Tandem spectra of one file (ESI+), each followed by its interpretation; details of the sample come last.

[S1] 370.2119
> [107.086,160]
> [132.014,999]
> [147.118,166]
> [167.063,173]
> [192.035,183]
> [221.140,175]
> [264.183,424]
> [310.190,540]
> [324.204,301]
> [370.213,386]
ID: Precursor loses CH2O2 to 324.204, C2H4O2 to 310.190. Low-mass fragments fit 107.086 C8H11+. It comes off at 430 s.

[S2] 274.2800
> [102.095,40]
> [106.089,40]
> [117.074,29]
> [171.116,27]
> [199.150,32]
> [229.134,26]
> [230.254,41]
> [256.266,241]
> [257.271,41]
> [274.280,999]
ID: Unassigned. It comes off at 421 s.

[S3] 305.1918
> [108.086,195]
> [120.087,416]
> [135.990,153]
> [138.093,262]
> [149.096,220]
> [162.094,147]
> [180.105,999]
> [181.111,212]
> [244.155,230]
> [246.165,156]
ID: Unassigned. It comes off at 427 s.

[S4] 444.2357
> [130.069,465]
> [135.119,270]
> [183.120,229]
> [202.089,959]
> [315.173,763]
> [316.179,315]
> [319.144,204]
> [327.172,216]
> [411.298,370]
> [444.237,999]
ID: Unassigned. It comes off at 423 s.

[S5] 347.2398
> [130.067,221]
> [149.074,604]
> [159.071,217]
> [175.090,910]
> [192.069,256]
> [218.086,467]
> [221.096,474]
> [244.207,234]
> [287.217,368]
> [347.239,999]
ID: Precursor loses C2H4O2 to 287.217. It comes off at 427 s.

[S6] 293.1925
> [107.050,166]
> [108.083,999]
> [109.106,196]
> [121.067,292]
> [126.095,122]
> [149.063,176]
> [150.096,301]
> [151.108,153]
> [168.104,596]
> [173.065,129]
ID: Unknown. It comes off at 421 s.

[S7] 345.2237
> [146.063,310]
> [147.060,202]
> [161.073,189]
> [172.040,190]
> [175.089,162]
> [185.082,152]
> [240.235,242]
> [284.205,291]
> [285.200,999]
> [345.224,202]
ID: Precursor loses C2H4O2 to 285.200. It comes off at 435 s.

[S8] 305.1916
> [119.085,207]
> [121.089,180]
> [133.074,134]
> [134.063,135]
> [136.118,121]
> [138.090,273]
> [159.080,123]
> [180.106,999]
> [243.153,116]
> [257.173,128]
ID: Low-mass fragments fit 119.085 C9H11+. It comes off at 430 s.

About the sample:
The study covers: Homo sapiens, Rattus norvegicus
Mass spectrometer: maXis
Preparation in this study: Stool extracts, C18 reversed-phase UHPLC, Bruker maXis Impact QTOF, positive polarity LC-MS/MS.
Material: stool
Method: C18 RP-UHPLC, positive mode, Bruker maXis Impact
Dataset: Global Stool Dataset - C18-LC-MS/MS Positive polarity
Keywords: Stool
